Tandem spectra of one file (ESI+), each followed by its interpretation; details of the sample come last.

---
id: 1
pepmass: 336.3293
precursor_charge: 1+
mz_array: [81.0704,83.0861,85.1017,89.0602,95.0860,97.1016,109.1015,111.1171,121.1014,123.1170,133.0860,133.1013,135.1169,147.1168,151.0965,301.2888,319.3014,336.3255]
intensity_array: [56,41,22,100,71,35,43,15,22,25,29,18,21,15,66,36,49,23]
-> Ion formula probably C22H42NO+. RT 7.0 min.
Annotated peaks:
81.0704 = C6H9+
83.0861 = C6H11+
85.1017 = C6H13+
95.0860 = C7H11+
97.1016 = C7H13+
109.1015 = C8H13+
111.1171 = C8H15+
121.1014 = C9H13+
123.1170 = C9H15+
133.1013 = C10H13+
135.1169 = C10H15+
147.1168 = C11H15+ (C11H27NO lost)
301.2888 = C22H37+ (H2O + NH3 lost)
319.3014 = C22H39O+ (NH3 lost)
336.3255 = C22H42NO+ (precursor)

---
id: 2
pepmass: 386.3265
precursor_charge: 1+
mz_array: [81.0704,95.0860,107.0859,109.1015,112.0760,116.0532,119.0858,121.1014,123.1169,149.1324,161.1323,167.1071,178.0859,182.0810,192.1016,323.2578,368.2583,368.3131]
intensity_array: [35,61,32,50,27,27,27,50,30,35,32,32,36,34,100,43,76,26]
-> Ion formula probably C22H44NO4+. RT 6.6 min.
Annotated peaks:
81.0704 = C6H9+
95.0860 = C7H11+
107.0859 = C8H11+
109.1015 = C8H13+
112.0760 = C6H10NO+
119.0858 = C9H11+
121.1014 = C9H13+
123.1169 = C9H15+
149.1324 = C11H17+
161.1323 = C12H17+
167.1071 = C10H15O2+
323.2578 = C20H35O3+ (C2H9NO lost)

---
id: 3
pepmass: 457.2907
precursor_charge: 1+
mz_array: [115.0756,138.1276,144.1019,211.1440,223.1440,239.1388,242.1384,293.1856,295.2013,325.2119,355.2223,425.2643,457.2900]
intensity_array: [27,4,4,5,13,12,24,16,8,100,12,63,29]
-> Ion formula probably C23H41N2O7+. RT 6.7 min.
Annotated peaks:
115.0756 = C6H11O2+
138.1276 = C9H16N+
144.1019 = C7H14NO2+
211.1440 = C11H19N2O2+
223.1440 = C12H19N2O2+
239.1388 = C12H19N2O3+
242.1384 = C12H20NO4+
293.1856 = C16H25N2O3+ (C7H16O4 lost)
295.2013 = C16H27N2O3+ (C7H14O4 lost)
325.2119 = C17H29N2O4+ (C6H12O3 lost)
355.2223 = C18H31N2O5+ (C5H10O2 lost)
425.2643 = C22H37N2O6+ (CH4O lost)
457.2900 = C23H41N2O7+ (precursor)

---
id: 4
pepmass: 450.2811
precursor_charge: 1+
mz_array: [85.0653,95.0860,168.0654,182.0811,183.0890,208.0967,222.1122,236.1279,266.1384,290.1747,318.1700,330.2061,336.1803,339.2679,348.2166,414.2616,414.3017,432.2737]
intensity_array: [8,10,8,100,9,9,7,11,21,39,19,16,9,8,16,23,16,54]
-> Losses from the precursor: 2 H2O to 414.2616. Fragments with one fitting formula: 95.0860 C7H11+, 85.0653 C5H9O+. Formula candidates: C23H41NNaO6+, score 0.39. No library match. RT 6.2 min.

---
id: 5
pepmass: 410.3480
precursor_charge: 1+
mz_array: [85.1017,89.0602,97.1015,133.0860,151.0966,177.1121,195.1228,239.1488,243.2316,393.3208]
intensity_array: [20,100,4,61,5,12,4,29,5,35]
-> Tentatively 2-[2-[2-[2-(2-undecoxyethoxy)ethoxy]ethoxy]ethoxy]ethanol, CCCCCCCCCCCOCCOCCOCCOCCOCCO or a related isomer (C21H44O6, [M+NH4]+). RT 6.8 min.
Possible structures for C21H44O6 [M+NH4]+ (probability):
2-[2-[2-[2-(2-undecoxyethoxy)ethoxy]ethoxy]ethoxy]ethanol, CCCCCCCCCCCOCCOCCOCCOCCOCCO: 66%
CC(C)CCCCCCCCOCCOCCOCCOCCOCCO: 5%
not listed: 29%
Annotated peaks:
85.1017 = C6H13+
151.0966 = C6H15O4+
239.1488 = C10H23O6+ (C11H25N lost)
393.3208 = C21H45O6+ (NH3 lost)

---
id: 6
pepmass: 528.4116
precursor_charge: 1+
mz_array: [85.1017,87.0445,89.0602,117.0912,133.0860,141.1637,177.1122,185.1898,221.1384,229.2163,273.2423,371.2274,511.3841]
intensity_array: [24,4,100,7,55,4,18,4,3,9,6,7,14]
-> Tentatively CCCCCCCCCCOCCOCCOCCOCCOCCOCCOCCOCCO or a related isomer (C26H54O9, [M+NH4]+). RT 6.6 min.
Possible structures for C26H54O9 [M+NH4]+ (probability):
CCCCCCCCCCOCCOCCOCCOCCOCCOCCOCCOCCO: 69%
not listed: 31%
Annotated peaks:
85.1017 = C6H13+
87.0445 = C4H7O2+
89.0602 = C4H9O2+
117.0912 = C6H13O2+
133.0860 = C6H13O3+
141.1637 = C10H21+
177.1122 = C8H17O4+
229.2163 = C14H29O2+
273.2423 = C16H33O3+
371.2274 = C16H35O9+ (C10H23N lost)
511.3841 = C26H55O9+ (NH3 lost)

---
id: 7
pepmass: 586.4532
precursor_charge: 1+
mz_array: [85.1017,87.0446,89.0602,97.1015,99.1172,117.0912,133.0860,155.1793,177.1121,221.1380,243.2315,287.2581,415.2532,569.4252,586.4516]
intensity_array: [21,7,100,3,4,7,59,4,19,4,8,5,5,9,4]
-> [M+NH4]+ of C29H60O10; probably CCCCCCCCCCCOCCOCCOCCOCCOCCOCCOCCOCCOCCO or a near isomer. RT 6.8 min.
Possible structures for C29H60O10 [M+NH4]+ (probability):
CCCCCCCCCCCOCCOCCOCCOCCOCCOCCOCCOCCOCCO: 70%
not listed: 30%
Annotated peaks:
85.1017 = C6H13+
87.0446 = C4H7O2+
89.0602 = C4H9O2+
99.1172 = C7H15+
117.0912 = C6H13O2+
133.0860 = C6H13O3+
177.1121 = C8H17O4+
243.2315 = C15H31O2+
287.2581 = C17H35O3+
415.2532 = C18H39O10+ (C11H25N lost)
569.4252 = C29H61O10+ (NH3 lost)
586.4516 = C29H64NO10+ (precursor)

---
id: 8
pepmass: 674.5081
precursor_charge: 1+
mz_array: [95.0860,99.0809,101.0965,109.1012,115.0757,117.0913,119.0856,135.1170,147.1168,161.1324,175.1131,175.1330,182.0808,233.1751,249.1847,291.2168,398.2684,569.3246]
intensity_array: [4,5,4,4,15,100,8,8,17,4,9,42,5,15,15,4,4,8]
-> [M+NH4]+ of C33H68O12; best candidate, uncertain: PPG (11), CC(O)COC(C)COC(C)COC(C)COC(C)COC(C)COC(C)COC(C)COC(C)COC(C)COC(C)CO. Likely class: Organooxygen compounds. RT 6.3 min.
Possible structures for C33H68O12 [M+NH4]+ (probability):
PPG (11), CC(O)COC(C)COC(C)COC(C)COC(C)COC(C)COC(C)COC(C)COC(C)COC(C)COC(C)CO: 67%
not listed: 33%
Annotated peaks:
99.0809 = C6H11O+
101.0965 = C6H13O+
115.0757 = C6H11O2+
117.0913 = C6H13O2+
119.0856 = C9H11+
135.1170 = C10H15+
147.1168 = C11H15+
161.1324 = C12H17+
175.1131 = C12H15O+
175.1330 = C9H19O3+
182.0808 = C9H12NO3+
233.1751 = C12H25O4+
249.1847 = C16H25O2+

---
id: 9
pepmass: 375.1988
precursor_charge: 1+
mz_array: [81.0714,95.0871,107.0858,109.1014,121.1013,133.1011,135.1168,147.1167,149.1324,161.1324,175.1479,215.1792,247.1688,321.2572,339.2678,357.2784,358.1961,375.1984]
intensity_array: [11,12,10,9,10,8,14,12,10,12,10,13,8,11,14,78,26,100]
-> C22H31O3S+; most likely C22H30O3S as [M+H]+. No structure assigned. A better scan would help confirm this. RT 6.5 min.
Possible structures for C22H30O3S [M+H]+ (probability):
Cc1cc(O)c(C(C)(C)C)cc1S(=O)c1cc(C(C)(C)C)c(O)cc1C: 9%
Cc1cc(S(=O)c2cc(C)c(O)c(C(C)(C)C)c2)cc(C(C)(C)C)c1O: 4%
not listed: 87%
Annotated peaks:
107.0858 = C8H11+
109.1014 = C8H13+
121.1013 = C9H13+
133.1011 = C10H13+
135.1168 = C10H15+
147.1167 = C11H15+
149.1324 = C11H17+
161.1324 = C12H17+
175.1479 = C13H19+
215.1792 = C16H23+ (C6H8O3S lost)
247.1688 = C16H23O2+ (C6H8OS lost)
358.1961 = C22H30O2S+•
375.1984 = C22H31O3S+ (precursor)

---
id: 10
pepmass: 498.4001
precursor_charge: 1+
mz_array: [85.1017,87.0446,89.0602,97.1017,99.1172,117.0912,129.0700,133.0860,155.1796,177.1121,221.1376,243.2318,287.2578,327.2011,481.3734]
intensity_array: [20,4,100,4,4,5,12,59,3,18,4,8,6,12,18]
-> Tentatively CCCCCCCCCCCOCCOCCOCCOCCOCCOCCOCCO or a related isomer (C25H52O8, [M+NH4]+). RT 6.8 min.
Possible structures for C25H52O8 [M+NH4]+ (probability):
CCCCCCCCCCCOCCOCCOCCOCCOCCOCCOCCO: 55%
not listed: 45%
Annotated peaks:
85.1017 = C6H13+
87.0446 = C4H7O2+
89.0602 = C4H9O2+
117.0912 = C6H13O2+
129.0700 = C10H9+
133.0860 = C6H13O3+
177.1121 = C8H17O4+
243.2318 = C15H31O2+
327.2011 = C14H31O8+ (C11H25N lost)
481.3734 = C25H53O8+ (NH3 lost)

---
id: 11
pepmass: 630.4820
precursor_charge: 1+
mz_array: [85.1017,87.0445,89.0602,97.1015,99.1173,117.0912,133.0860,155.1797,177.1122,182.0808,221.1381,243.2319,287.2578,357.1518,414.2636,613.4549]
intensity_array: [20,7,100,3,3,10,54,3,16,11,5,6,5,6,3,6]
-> Tentatively CCCCCCCCCCCOCCOCCOCCOCCOCCOCCOCCOCCOCCOCCO or a related isomer (C31H64O11, [M+NH4]+). RT 6.8 min.
Possible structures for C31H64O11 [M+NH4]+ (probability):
CCCCCCCCCCCOCCOCCOCCOCCOCCOCCOCCOCCOCCOCCO: 56%
not listed: 44%
Annotated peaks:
85.1017 = C6H13+
87.0445 = C4H7O2+
89.0602 = C4H9O2+
117.0912 = C6H13O2+
133.0860 = C6H13O3+
177.1122 = C8H17O4+
182.0808 = C9H12NO3+
221.1381 = C10H21O5+
243.2319 = C15H31O2+
287.2578 = C17H35O3+
613.4549 = C31H65O11+ (NH3 lost)

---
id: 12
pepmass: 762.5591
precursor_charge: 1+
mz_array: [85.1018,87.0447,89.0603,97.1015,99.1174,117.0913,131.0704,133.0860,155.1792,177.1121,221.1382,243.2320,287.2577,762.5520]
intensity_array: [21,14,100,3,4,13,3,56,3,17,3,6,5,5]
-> Ion formula probably C37H80NO14+. RT 6.7 min.
Possible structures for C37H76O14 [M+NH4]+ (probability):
CCCCCCCCCCOCC(C)OCCOCCOCCOCCOCCOCCOCCOCCOCCOCCOCCOCCO (in silico): 12%
CCCCCCCCCCCOCCOCCOCCOCCOCCOCCOCCOCCOCCOCCOCCOCCOCCO: 3%
not listed: 85%
Annotated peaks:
85.1018 = C6H13+
87.0447 = C4H7O2+
89.0603 = C4H9O2+
117.0913 = C6H13O2+
133.0860 = C6H13O3+
177.1121 = C8H17O4+
243.2320 = C15H31O2+
287.2577 = C17H35O3+
762.5520 = C37H80NO14+ (precursor)

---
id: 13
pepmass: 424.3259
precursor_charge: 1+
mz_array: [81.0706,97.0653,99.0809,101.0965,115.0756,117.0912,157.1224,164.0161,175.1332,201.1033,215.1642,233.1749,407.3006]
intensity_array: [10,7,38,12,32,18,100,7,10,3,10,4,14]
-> [M+NH4]+ of C21H42O7; best candidate, uncertain: C=CCOCC(C)OCC(C)OCC(C)OCC(C)OCC(C)OCC(C)O. RT 6.1 min.
Possible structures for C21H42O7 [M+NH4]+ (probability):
C=CCOCC(C)OCC(C)OCC(C)OCC(C)OCC(C)OCC(C)O: 61%
not listed: 39%
Annotated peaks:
81.0706 = C6H9+
97.0653 = C6H9O+
99.0809 = C6H11O+
101.0965 = C6H13O+
115.0756 = C6H11O2+
117.0912 = C6H13O2+
157.1224 = C9H17O2+
175.1332 = C9H19O3+
215.1642 = C12H23O3+
233.1749 = C12H25O4+ (C9H21NO3 lost)
407.3006 = C21H43O7+ (NH3 lost)

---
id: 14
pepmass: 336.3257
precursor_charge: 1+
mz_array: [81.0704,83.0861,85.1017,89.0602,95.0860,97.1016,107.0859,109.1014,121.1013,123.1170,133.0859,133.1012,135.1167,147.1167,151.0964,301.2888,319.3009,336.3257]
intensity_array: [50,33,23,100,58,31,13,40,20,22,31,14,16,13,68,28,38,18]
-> Ion formula probably C22H42NO+. RT 7.0 min.
Annotated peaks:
81.0704 = C6H9+
83.0861 = C6H11+
85.1017 = C6H13+
95.0860 = C7H11+
97.1016 = C7H13+
107.0859 = C8H11+
109.1014 = C8H13+
121.1013 = C9H13+
123.1170 = C9H15+
133.1012 = C10H13+
135.1167 = C10H15+
147.1167 = C11H15+ (C11H27NO lost)
301.2888 = C22H37+ (H2O + NH3 lost)
319.3009 = C22H39O+ (NH3 lost)
336.3257 = C22H42NO+ (precursor)

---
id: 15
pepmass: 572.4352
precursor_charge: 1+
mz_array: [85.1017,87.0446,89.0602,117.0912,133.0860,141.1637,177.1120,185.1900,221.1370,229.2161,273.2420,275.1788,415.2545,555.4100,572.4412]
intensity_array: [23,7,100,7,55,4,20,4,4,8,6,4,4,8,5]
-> Tentatively CCCCCCCCCCOCCOCCOCCOCCOCCOCCOCCOCCOCCO or a related isomer (C28H58O10, [M+NH4]+). RT 6.6 min.
Possible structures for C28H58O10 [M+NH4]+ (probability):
CCCCCCCCCCOCCOCCOCCOCCOCCOCCOCCOCCOCCO: 56%
CC(C)CCCCCCCOCCOCCOCCOCCOCCOCCOCCOCCOCCO: 3%
not listed: 41%
Annotated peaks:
85.1017 = C6H13+
87.0446 = C4H7O2+
89.0602 = C4H9O2+
117.0912 = C6H13O2+
133.0860 = C6H13O3+
141.1637 = C10H21+
177.1120 = C8H17O4+
229.2161 = C14H29O2+
273.2420 = C16H33O3+
275.1788 = C21H23+
555.4100 = C28H59O10+ (NH3 lost)
572.4412 = C28H62NO10+ (precursor)

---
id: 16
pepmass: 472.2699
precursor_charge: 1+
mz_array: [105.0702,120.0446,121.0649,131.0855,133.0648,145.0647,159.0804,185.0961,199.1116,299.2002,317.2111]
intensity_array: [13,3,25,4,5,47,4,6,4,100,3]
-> Ion formula probably C27H38NO6+. RT 6.5 min.
Annotated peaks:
105.0702 = C8H9+
121.0649 = C8H9O+
133.0648 = C9H9O+
145.0647 = C10H9O+
185.0961 = C13H13O+
299.2002 = C20H27O2+ (C7H11NO4 lost)

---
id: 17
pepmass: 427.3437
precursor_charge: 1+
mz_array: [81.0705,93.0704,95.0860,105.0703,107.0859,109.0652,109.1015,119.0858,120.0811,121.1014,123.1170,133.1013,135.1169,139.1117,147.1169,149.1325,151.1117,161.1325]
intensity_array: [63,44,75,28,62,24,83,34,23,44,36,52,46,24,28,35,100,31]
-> Formula candidates: C25H47O5+, score 0.57; C26H43N4O+, score 0.13. If right, neutral C25H46O5, [M+H]+. Assuming C25H47O5+: main product ions: 161.1325 C12H17+, 151.1117 C10H15O+, 149.1325 C11H17+, 147.1169 C11H15+, 139.1117 C9H15O+, 135.1169 C10H15+, 133.1013 C10H13+, 123.1170 C9H15+, 121.1014 C9H13+, 119.0858 C9H11+, 109.1015 C8H13+, 109.0652 C7H9O+, 107.0859 C8H11+, 105.0703 C8H9+, 95.0860 C7H11+, 93.0704 C7H9+, 81.0705 C6H9+. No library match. RT 6.1 min.

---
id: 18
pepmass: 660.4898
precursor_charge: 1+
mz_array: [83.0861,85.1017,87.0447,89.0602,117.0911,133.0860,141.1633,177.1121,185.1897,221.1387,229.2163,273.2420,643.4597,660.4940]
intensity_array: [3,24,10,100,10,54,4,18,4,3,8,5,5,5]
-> Tentatively CCCCCCCCCCOCCOCCOCCOCCOCCOCCOCCOCCOCCOCCOCCO or a related isomer (C32H66O12, [M+NH4]+). Likely class: Organooxygen compounds. RT 6.6 min.
Possible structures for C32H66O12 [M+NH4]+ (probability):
CCCCCCCCCCOCCOCCOCCOCCOCCOCCOCCOCCOCCOCCOCCO: 59%
not listed: 41%
Annotated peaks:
85.1017 = C6H13+
87.0447 = C4H7O2+
89.0602 = C4H9O2+
117.0911 = C6H13O2+
133.0860 = C6H13O3+
141.1633 = C10H21+
177.1121 = C8H17O4+
229.2163 = C14H29O2+
273.2420 = C16H33O3+
643.4597 = C32H67O12+ (NH3 lost)
660.4940 = C32H70NO12+ (precursor)

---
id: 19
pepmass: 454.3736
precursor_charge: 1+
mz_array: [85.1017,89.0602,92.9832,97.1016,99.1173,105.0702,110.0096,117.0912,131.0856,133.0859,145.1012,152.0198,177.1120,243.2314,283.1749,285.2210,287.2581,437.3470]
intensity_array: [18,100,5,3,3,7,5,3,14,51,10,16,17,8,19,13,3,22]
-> Tentatively CCCCCCCCCCCOCCOCCOCCOCCOCCOCCO or a related isomer (C23H48O7, [M+NH4]+). RT 6.8 min.
Possible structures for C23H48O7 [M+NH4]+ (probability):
CCCCCCCCCCCOCCOCCOCCOCCOCCOCCO: 64%
not listed: 36%
Annotated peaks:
85.1017 = C6H13+
89.0602 = C4H9O2+
105.0702 = C8H9+
131.0856 = C10H11+
133.0859 = C6H13O3+
145.1012 = C11H13+
177.1120 = C8H17O4+
243.2314 = C15H31O2+
283.1749 = C12H27O7+ (C11H25N lost)
437.3470 = C23H49O7+ (NH3 lost)

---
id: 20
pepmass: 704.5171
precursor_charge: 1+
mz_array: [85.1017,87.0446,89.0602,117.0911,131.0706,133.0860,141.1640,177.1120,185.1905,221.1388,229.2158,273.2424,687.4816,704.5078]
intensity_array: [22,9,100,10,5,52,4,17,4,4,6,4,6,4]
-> Tentatively CCCCCCCCCCOCCOCCOCCOCCOCCOCCOCCOCCOCCOCCOCCOCCO or a related isomer (C34H70O13, [M+NH4]+). RT 6.6 min.
Possible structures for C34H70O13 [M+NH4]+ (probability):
CCCCCCCCCCOCCOCCOCCOCCOCCOCCOCCOCCOCCOCCOCCOCCO: 54%
not listed: 46%
Annotated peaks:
85.1017 = C6H13+
87.0446 = C4H7O2+
89.0602 = C4H9O2+
117.0911 = C6H13O2+
131.0706 = C6H11O3+
133.0860 = C6H13O3+
141.1640 = C10H21+
177.1120 = C8H17O4+
229.2158 = C14H29O2+

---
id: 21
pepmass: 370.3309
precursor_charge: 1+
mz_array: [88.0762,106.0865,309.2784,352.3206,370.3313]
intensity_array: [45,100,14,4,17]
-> Probably FA 18:1 amide of diethanolamine, C22H43NO3, as [M+H]+. RT 7.0 min.
Annotated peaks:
88.0762 = C4H10NO+
106.0865 = C4H12NO2+
309.2784 = C20H37O2+ (C2H7NO lost)
370.3313 = C22H44NO3+ (precursor)

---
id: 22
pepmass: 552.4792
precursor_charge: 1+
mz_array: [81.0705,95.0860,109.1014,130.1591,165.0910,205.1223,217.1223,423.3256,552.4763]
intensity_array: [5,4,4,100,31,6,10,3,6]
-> Ion formula probably C37H62NO2+. RT 6.7 min.
Annotated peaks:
81.0705 = C6H9+
109.1014 = C8H13+
130.1591 = C8H20N+
165.0910 = C10H13O2+
205.1223 = C13H17O2+
217.1223 = C14H17O2+
552.4763 = C37H62NO2+ (precursor)

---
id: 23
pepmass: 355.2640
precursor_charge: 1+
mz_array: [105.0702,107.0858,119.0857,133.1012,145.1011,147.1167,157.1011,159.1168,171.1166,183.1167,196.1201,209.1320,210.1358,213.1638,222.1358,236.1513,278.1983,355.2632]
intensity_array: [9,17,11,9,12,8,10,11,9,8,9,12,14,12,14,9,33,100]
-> Ion formula probably C24H35O2+. RT 6.0 min.
Annotated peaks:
105.0702 = C8H9+
107.0858 = C8H11+
119.0857 = C9H11+
133.1012 = C10H13+
145.1011 = C11H13+
147.1167 = C11H15+
157.1011 = C12H13+ (C12H22O2 lost)
159.1168 = C12H15+ (C12H20O2 lost)
171.1166 = C13H15+ (C11H20O2 lost)
183.1167 = C14H15+ (C10H20O2 lost)
209.1320 = C16H17+ (C8H18O2 lost)
213.1638 = C16H21+ (C8H14O2 lost)
355.2632 = C24H35O2+ (precursor)

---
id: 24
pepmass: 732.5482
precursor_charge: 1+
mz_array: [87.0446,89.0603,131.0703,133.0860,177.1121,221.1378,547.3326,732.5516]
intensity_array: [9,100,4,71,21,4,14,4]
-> Tentatively CCCCCCCCCCCCOCCOCCOCCOCCOCCOCCOCCOCCOCCOCCOCCOCCO or a related isomer (C36H74O13, [M+NH4]+). RT 6.7 min.
Possible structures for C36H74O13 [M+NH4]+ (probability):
CCCCCCCCCCCCOCCOCCOCCOCCOCCOCCOCCOCCOCCOCCOCCOCCO: 53%
not listed: 47%
Annotated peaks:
87.0446 = C4H7O2+
89.0603 = C4H9O2+
133.0860 = C6H13O3+
177.1121 = C8H17O4+
547.3326 = C24H51O13+ (C12H27N lost)
732.5516 = C36H78NO13+ (precursor)

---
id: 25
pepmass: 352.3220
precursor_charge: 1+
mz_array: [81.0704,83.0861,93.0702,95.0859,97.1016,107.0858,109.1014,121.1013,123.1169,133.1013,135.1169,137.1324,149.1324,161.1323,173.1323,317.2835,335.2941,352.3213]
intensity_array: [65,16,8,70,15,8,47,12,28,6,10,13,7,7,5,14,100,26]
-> Tentatively the lipid FA 22:3 (C22H38O2, [M+NH4]+). RT 7.1 min.
Annotated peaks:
81.0704 = C6H9+
83.0861 = C6H11+
93.0702 = C7H9+
95.0859 = C7H11+
97.1016 = C7H13+
107.0858 = C8H11+
109.1014 = C8H13+
121.1013 = C9H13+
123.1169 = C9H15+
133.1013 = C10H13+
135.1169 = C10H15+
137.1324 = C10H17+
149.1324 = C11H17+
161.1323 = C12H17+ (C10H25NO2 lost)
173.1323 = C13H17+ (C9H25NO2 lost)
317.2835 = C22H37O+ (H2O + NH3 lost)
335.2941 = C22H39O2+ (NH3 lost)
352.3213 = C22H42NO2+ (precursor)

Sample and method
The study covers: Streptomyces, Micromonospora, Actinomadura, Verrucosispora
Instrument: Q Exactive
Study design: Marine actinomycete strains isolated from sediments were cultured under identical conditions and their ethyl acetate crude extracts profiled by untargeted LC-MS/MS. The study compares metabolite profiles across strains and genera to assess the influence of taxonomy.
This injection: time: 7 days; material: bacterial culture crude extract; extract: ethyl acetate; medium: medium A1; strain: PTE-034; method: Q Exactive, C18, positive mode
Data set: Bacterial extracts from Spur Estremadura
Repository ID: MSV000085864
